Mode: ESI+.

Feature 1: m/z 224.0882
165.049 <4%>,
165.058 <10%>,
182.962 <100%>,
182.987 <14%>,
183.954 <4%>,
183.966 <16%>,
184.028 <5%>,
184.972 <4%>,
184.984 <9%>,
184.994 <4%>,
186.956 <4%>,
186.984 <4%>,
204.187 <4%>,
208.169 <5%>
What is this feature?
Likely inorganic or metal-containing ion. Confidence 0.80. Retention time: 405 s.

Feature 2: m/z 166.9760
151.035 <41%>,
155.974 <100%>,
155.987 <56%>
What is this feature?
Likely inorganic or metal-containing ion. A better scan would help confirm this. Confidence 0.68. Retention time: 406 s.

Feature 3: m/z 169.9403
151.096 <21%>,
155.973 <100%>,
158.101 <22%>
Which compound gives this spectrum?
Likely inorganic or metal-containing ion. A better scan would help confirm this. Confidence 0.78. Retention time: 406 s.

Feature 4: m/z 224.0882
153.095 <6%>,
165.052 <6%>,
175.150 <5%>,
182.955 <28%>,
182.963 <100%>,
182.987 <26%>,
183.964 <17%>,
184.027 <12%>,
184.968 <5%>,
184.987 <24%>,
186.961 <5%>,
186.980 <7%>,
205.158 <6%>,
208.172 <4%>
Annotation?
Likely inorganic or metal-containing ion. Confidence 0.80. Retention time: 407 s.

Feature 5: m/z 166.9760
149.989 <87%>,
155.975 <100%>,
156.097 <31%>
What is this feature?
Likely inorganic or metal-containing ion. A better scan would help confirm this. Confidence 0.70. Retention time: 408 s.

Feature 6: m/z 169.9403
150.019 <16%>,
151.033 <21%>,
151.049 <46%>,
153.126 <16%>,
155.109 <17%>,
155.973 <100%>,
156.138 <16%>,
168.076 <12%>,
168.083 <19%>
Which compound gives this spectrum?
Likely inorganic or metal-containing ion. A better scan would help confirm this. Confidence 0.78. Retention time: 409 s.

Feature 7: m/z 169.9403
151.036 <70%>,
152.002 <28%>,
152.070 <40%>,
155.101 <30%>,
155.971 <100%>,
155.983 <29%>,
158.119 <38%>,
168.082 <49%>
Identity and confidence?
Likely inorganic or metal-containing ion. A better scan would help confirm this. Confidence 0.77. Retention time: 411 s.

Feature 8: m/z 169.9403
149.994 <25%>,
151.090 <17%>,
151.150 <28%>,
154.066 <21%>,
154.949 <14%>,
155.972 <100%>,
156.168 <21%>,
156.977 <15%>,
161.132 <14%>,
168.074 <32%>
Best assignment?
Likely inorganic or metal-containing ion. A better scan would help confirm this. Confidence 0.78. Retention time: 412 s.

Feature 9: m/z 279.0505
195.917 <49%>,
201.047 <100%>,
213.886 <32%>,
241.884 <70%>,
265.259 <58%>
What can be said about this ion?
Likely inorganic or metal-containing ion. A better scan would help confirm this. Confidence 0.74. Retention time: 416 s.

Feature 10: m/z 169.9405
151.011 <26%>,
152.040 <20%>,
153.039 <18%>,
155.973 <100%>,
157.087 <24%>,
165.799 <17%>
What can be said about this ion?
Likely inorganic or metal-containing ion. A better scan would help confirm this. Confidence 0.78. Retention time: 417 s.

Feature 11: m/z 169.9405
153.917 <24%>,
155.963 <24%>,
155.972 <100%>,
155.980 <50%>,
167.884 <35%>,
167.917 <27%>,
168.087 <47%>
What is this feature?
Likely inorganic or metal-containing ion. Confidence 0.65. Retention time: 419 s.

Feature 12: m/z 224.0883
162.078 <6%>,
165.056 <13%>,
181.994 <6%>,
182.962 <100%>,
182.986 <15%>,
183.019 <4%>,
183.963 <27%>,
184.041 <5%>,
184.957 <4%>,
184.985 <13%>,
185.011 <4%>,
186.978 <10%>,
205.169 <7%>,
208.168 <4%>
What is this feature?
Likely inorganic or metal-containing ion. Confidence 0.80. Retention time: 419 s.

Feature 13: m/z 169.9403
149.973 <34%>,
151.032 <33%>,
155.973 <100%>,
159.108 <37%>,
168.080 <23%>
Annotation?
Likely inorganic or metal-containing ion. A better scan would help confirm this. Confidence 0.76. Retention time: 421 s.

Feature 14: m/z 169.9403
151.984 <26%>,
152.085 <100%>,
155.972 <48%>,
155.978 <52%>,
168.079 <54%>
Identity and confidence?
Likely inorganic or metal-containing ion. A better scan would help confirm this. Confidence 0.78. Retention time: 423 s.

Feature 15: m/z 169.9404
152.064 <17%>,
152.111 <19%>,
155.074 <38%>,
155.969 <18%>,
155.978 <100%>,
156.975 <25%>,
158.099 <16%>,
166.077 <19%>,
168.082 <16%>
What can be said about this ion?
Likely inorganic or metal-containing ion. A better scan would help confirm this. Confidence 0.77. Retention time: 426 s.

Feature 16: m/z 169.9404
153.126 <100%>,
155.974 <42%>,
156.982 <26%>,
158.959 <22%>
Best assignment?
Likely inorganic or metal-containing ion. Confidence 0.65. Retention time: 427 s.

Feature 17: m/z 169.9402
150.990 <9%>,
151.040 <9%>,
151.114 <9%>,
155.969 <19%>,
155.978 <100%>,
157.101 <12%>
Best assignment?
Likely inorganic or metal-containing ion. Confidence 0.80. Retention time: 432 s.

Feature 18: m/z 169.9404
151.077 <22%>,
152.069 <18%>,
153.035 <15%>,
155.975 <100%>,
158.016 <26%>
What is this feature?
Likely inorganic or metal-containing ion. A better scan would help confirm this. Confidence 0.78. Retention time: 434 s.

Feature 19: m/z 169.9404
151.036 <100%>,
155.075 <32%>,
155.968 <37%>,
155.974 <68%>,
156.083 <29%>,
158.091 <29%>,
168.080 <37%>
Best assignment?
Likely inorganic or metal-containing ion. A better scan would help confirm this. Confidence 0.75. Retention time: 436 s.

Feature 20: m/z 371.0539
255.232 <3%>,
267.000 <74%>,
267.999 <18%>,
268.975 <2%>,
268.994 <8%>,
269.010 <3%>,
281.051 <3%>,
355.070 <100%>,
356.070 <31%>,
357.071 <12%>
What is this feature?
Likely siloxane background ion. Confidence 0.95. Retention time: 568 s.

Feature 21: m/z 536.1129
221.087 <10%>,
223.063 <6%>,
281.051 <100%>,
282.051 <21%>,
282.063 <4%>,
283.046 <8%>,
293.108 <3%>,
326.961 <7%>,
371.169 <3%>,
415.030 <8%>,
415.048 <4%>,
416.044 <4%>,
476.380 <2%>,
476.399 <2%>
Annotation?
Likely siloxane background ion. Confidence 0.95. Retention time: 625 s.

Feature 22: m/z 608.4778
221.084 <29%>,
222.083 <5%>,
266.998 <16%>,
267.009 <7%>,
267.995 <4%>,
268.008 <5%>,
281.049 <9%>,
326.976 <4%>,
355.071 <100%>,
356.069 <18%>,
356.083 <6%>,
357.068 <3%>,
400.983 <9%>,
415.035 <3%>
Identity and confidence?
Likely siloxane background ion. Confidence 0.95. Retention time: 666 s.

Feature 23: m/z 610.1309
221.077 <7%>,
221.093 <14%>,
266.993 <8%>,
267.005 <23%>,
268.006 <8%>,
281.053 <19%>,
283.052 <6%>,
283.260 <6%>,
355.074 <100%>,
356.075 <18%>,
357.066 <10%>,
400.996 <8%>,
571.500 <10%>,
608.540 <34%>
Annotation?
Likely siloxane background ion. A better scan would help confirm this. Confidence 0.93. Retention time: 672 s.

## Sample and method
Method: UPLC-QTOF DDA MS/MS, 1 uL injection
Run type: blank
Dataset: Zostera 171106 CDWpeak 150-1200mz
MassIVE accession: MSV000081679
